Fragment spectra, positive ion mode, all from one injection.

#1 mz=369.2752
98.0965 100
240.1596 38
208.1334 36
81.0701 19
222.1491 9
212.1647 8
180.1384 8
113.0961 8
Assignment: Formula candidates: C20H37N2O4+, score 0.73. Top candidate: [M+H]+ of C20H36N2O4. If C20H37N2O4+: main product ions: 240.1596 C13H22NO3+, 222.1491 C13H20NO2+, 212.1647 C12H22NO2+, 208.1334 C12H18NO2+, 180.1384 C11H18NO+, 113.0961 C7H13O+, 98.0965 C6H12N+, 81.0701 C6H9+. It comes off at 6.7 min.

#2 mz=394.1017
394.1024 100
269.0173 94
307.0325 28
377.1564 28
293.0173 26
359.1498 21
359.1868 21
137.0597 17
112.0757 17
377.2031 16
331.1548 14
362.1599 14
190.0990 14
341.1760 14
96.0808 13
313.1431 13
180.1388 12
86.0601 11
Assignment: Low-mass fragments fit 112.0757 C6H10NO+, 96.0808 C6H10N+, 86.0601 C4H8NO+. Formula candidates: C20H19ClF2NO3+, score 0.25; C19H19F2NO4P+, score 0.17. It comes off at 7.0 min.

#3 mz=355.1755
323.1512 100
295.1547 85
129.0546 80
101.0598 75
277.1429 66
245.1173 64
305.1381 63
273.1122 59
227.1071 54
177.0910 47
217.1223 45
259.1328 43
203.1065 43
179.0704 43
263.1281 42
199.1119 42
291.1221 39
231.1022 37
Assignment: Best ion formula, uncertain: C18H27O7+. (p = 0.57). It comes off at 7.0 min.
Fragment ions: 101.0598 C5H9O2+ | 129.0546 C6H9O3+ | 177.0910 C11H13O2+ | 179.0704 C10H11O3+ | 203.1065 C13H15O2+ | 217.1223 C14H17O2+ | 227.1071 C15H15O2+ | 245.1173 C15H17O3+ | 259.1328 C16H19O3+ | 263.1281 C15H19O4+ | 273.1122 C16H17O4+ | 277.1429 C16H21O4+ | 291.1221 C16H19O5+ | 295.1547 C16H23O5+ | 305.1381 C17H21O5+

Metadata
Source given for the study: environmental samples
Instrument: Q Exactive
Study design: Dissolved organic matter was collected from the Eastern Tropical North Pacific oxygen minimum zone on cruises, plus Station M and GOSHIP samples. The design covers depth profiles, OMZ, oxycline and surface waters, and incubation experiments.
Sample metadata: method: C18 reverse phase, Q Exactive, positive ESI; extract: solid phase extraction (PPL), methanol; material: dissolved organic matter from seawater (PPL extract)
Dataset: Lab ETNP 2017 and 2018
Keywords: DOM, marine metabolomes
MassIVE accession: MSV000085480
